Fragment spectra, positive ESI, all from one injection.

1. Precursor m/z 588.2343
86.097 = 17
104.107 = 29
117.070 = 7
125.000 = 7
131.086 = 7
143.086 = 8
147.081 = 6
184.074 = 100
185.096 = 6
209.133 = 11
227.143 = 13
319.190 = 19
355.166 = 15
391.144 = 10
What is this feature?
Formula candidates: C23H44NO12P2+ 0.51; C32H34N3O8+ 0.31. Assuming C23H44NO12P2+: fragments: 391.144 C17H29O6P2+, 355.166 C18H28O5P+, 319.190 C19H27O4+, 227.143 C16H19O+, 209.133 C16H17+, 185.096 C13H13O+, 184.074 C5H15NO4P+, 147.081 C10H11O+, 143.086 C11H11+, 131.086 C10H11+, 125.000 C2H6O4P+, 117.070 C9H9+, 104.107 C5H14NO+, 86.097 C5H12N+. Retention time: 8.0 min.

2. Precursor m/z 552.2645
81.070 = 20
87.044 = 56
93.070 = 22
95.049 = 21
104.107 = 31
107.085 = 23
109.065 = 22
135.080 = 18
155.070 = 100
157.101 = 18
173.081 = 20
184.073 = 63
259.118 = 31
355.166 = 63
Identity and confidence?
By mass alone: 173.081 C8H13O4+, 157.101 C12H13+, 155.070 C8H11O3+, 135.080 C9H11O+, 109.065 C7H9O+, 107.085 C8H11+, 104.107 C5H14NO+, 95.049 C6H7O+, 93.070 C7H9+, 87.044 C4H7O2+, 81.070 C6H9+. Possible markers: 104.107 (choline). Retention time: 8.0 min.

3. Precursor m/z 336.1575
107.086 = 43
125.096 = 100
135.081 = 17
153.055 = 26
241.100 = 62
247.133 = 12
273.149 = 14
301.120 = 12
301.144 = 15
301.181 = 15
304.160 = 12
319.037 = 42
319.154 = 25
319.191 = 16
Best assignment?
Likely calcium adduct ion: CaC13H27N3O3Na+. Estimated probability 0.57. Retention time: 8.0 min.

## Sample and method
Source given for the study: Ocean Environmental Samples
MS platform: Q Exactive
Method: Q Exactive
Title: 220420 EcoHABMBARI0421 EnvMetabOrbi
